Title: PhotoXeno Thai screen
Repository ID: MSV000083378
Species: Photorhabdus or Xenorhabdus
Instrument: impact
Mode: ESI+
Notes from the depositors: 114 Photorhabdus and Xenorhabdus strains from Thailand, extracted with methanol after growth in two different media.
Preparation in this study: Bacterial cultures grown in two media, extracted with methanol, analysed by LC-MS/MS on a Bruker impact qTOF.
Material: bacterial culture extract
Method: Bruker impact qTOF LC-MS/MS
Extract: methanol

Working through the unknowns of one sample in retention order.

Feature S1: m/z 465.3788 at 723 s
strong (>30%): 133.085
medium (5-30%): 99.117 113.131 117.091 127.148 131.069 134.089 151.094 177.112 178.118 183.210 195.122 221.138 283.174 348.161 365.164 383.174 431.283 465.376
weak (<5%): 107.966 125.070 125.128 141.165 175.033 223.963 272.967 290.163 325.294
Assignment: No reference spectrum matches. Candidate ion formulas, none certain: C25H53O7+ (73% of fragment height). Fragments with one fitting formula: 127.148 C9H19+, 113.131 C8H17+, 99.117 C7H15+.

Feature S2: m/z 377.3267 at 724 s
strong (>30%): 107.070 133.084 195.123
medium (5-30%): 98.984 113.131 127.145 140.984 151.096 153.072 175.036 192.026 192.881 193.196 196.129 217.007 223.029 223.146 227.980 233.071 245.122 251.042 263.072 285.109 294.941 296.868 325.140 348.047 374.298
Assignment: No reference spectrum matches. Candidate ion formulas, none certain: C21H45O5+ (48% of fragment height). Fragments with one fitting formula: 113.131 C8H17+.

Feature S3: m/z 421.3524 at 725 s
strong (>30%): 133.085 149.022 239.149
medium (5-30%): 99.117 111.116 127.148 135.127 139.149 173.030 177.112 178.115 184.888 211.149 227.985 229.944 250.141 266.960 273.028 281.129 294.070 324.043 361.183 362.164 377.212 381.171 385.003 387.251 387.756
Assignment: Tentative composition C23H49O6+. This scan alone may not settle the call. Estimated probability 0.70.
Ranked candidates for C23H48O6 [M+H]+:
  24% 2-[2-[2-[2-(2-tridecoxyethoxy)ethoxy]ethoxy]ethoxy]ethanol, CCCCCCCCCCCCCOCCOCCOCCOCCOCCO
  3% CCCCCCCC(CCCCC)OCCOCCOCCOCCOCCO
  73% other
Peak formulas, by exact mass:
  99.117 C7H15+
  111.116 C8H15+
  127.148 C9H19+
  139.149 C10H19+
  239.149 C10H23O6+
